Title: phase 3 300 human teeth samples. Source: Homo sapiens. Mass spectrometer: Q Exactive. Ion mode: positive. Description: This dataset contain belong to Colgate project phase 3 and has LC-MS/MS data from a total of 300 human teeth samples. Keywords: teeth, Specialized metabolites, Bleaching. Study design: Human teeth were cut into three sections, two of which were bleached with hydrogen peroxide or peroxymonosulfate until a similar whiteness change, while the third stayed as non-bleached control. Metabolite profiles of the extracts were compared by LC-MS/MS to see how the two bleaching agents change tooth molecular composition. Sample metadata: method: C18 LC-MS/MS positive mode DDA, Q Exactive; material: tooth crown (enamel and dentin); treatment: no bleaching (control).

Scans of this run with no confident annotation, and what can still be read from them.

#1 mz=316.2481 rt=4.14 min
97.0651:97[C6H9O+] 99.0442:146[C5H7O2+] 105.0337:124[C7H5O+] 109.1013:113[C8H13+] 111.0443:73[C6H7O2+] 113.0599:87[C6H9O2+] 123.0804:98[C8H11O+] 149.0601:999[C9H9O2+] 150.0634:632
Interpretation: Tentative composition C17H34NO4+.

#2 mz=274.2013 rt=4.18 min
69.0339:131[C4H5O+] 83.0859:89[C6H11+] 85.0649:308[C5H9O+] 95.0857:222[C7H11+] 97.0650:188[C6H9O+] 97.1013:104[C7H13+] 99.0443:138[C5H7O2+] 99.0807:630[C6H11O+] 101.0600:201[C5H9O2+] 121.1014:999[C9H13+] 123.0811:98[C8H11O+] 123.1170:95[C9H15+] 125.0964:211[C8H13O+] 139.1121:122[C9H15O+]
Interpretation: Ion C14H28NO4+, likely [M+NH4]+ of C14H24O4; structure open.

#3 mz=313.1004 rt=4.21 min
107.9670:43 123.0807:61[C8H11O+] 139.1127:22 164.9307:44 181.0829:21 214.0325:999[C12H8NOS+ (loss of C5H9NO)] 215.0368:102 231.0349:62 232.0423:27 269.0862:38 286.0897:29 296.0979:194[C17H16N2OS+•] 297.1011:21 313.1001:46[C17H17N2O2S+ precursor]
Interpretation: Tentative composition C17H17N2O2S+.

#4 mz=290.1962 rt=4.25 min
71.0495:748[C4H7O+] 81.0701:100[C6H9+] 83.0858:176[C6H11+] 93.0699:123[C7H9+] 95.0856:579[C7H11+] 97.0648:123[C6H9O+] 107.0857:214[C8H11+] 109.1014:107[C8H13+] 123.1169:55[C9H15+] 127.0756:66[C7H11O2+] 135.1171:816[C10H15+] 153.1276:999[C10H17O+] 154.1312:66 169.0862:163
Interpretation: Ion C14H28NO5+, likely [M+NH4]+ of C14H24O5; structure open.

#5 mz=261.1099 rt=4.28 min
97.0649:54[C6H9O+] 107.9668:139 109.0651:52[C7H9O+] 113.0598:55[C6H9O2+] 123.0804:58[C8H11O+] 125.0598:45[C7H9O2+] 127.0758:63[C7H11O2+] 133.1011:48[C10H13+] 139.0358:49 167.0705:65[C9H11O3+ (loss of C4H7NaO)] 169.0858:106[C9H13O3+ (loss of C4H5NaO)] 189.0546:120 202.0871:64 261.1101:999[C13H18NaO4+ precursor]
Interpretation: Tentative composition C13H18NaO4+. A better scan would help confirm this.
Chance of each structure for C13H18O4 [M+Na]+: ethyl (2S)-2-ethoxy-3-(4-hydroxyphenyl)propanoate, CCOC(=O)C(Cc1ccc(O)cc1)OCC: 0.17; Stachyline D, CC(C)C(O)COc1ccc(CC(=O)O)cc1: 0.04; none of these: 0.79

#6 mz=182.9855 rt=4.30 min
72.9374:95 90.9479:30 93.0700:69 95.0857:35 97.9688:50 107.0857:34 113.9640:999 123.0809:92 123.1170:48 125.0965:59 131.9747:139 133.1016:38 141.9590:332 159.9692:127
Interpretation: Likely inorganic or metal-containing ion.

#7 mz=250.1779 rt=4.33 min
50.9119:45 57.0704:58[C4H9+] 59.0497:576[C3H7O+] 97.0724:49 123.0809:148[C8H11O+] 164.9308:98 187.1473:54 250.1784:999[C13H25NNaO2+ precursor]
Interpretation: [M+Na]+ of C13H25NO2; a weak lead is 13-aminotridec-8-enoic acid, NCCCCC=CCCCCCCC(=O)O or something close to it. Class: Fatty Acyls. Another ion of the same compound would help confirm this.

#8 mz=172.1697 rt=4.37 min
51.8940:8 57.0704:13[C4H9+ (piece *CCCC)] 60.0448:25[C2H6NO+] 74.0970:9[C4H12N+ (loss of C6H10O)] 81.8848:9 109.1013:11[C8H13+ (loss of C2H9NO)] 116.1072:142[C6H14NO+ (piece *N(CCCC)C(C)=O)] 130.1594:115[C8H20N+ (loss of C2H2O)] 142.8288:10 172.1698:999[C10H22NO+ precursor]
Interpretation: Likely N,N-Dibutylacetamide, CCCCN(CCCC)C(C)=O (C10H21NO, [M+H]+).
Chance of each structure for C10H21NO [M+H]+: N,N-Dibutylacetamide, CCCCN(CCCC)C(C)=O: 0.71; none of these: 0.29

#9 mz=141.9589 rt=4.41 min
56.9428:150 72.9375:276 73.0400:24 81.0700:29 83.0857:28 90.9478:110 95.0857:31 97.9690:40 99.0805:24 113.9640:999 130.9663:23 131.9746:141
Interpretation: Reads as iron adduct ion (FeC3H4NO2+).

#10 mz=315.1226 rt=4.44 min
105.0337:144[C7H5O+ benzoyl] 149.0600:999[C9H9O2+ (piece *CCOC(=O)c1ccccc1)] 150.0634:47 163.0755:118[C10H11O2+] 164.0790:26
Interpretation: Likely Diethylene glycol dibenzoate, O=C(OCCOCCOC(=O)c1ccccc1)c1ccccc1 (C18H18O5, [M+H]+).
Chance of each structure for C18H18O5 [M+H]+: Diethylene glycol dibenzoate, O=C(OCCOCCOC(=O)c1ccccc1)c1ccccc1: 0.83; none of these: 0.17

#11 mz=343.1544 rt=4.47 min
86.0966:87 98.0966:33 105.0337:429[C7H5O+] 123.0809:36 163.0755:601[C10H11O2+] 164.0786:37 240.2325:999 241.2355:48
Interpretation: Ion formula C20H23O5+; adduct and structure open. Another ion of the same compound would help confirm this.

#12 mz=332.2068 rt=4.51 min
83.0859:34 95.0860:53[C7H11+] 97.0649:103[C6H9O+] 99.0809:58[C6H11O+] 101.0599:54[C5H9O2+] 105.0338:76[C7H5O+] 109.1018:34 112.0846:37 113.0599:159[C6H9O2+] 115.0754:35 123.0808:46[C8H11O+] 143.1250:34 149.0600:999[C9H9O2+] 150.0634:419
Interpretation: Ion C16H30NO6+, likely [M+NH4]+ of C16H26O6; structure open. A better scan would help confirm this.

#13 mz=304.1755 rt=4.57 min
69.0339:25 95.0858:26 101.0598:40 107.0856:210[C8H11+] 109.0652:25 113.0599:999[C6H9O2+] 121.1022:25 123.0803:27 123.1168:27 125.0965:217[C8H13O+] 141.0917:31 163.0754:50[C10H11O2+] 167.1074:33 169.0869:31
Interpretation: [M+NH4]+ of C14H22O6; best candidate, uncertain: C=C(C)C(=O)OCCOCCOCCOC(=O)C(=C)C. Class: Carboxylic acids and derivatives.
Chance of each structure for C14H22O6 [M+NH4]+: C=C(C)C(=O)OCCOCCOCCOC(=O)C(=C)C: 0.60; C=C(C)C(=O)OC(C)OC(C)OC(C)OC(=O)C(=C)C: 0.04; none of these: 0.36

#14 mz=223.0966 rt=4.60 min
149.0236:999[C8H5O3+ (loss of C4H10O)] 150.0269:179 177.0550:158[C10H9O3+ (loss of C2H6O)] 178.0583:38
Interpretation: Likely Diethyl phthalate, CCOC(=O)c1ccccc1C(=O)OCC (C12H14O4, [M+H]+).
Chance of each structure for C12H14O4 [M+H]+: Diethyl phthalate, CCOC(=O)c1ccccc1C(=O)OCC: 0.86; none of these: 0.14

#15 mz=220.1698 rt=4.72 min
90.9767:63 91.0542:101[C7H7+] 123.0807:51[C8H11O+ (loss of C6H11N)] 126.9598:22 146.0968:82[C10H12N+ (loss of C4H10O)] 164.1073:999[C10H14NO+ (loss of C4H8)] 165.1107:53 166.1634:27 172.8306:23 220.1699:908[C14H22NO+ precursor]
Interpretation: Ion C14H22NO+, likely [M+H]+ of C14H21NO; structure open.
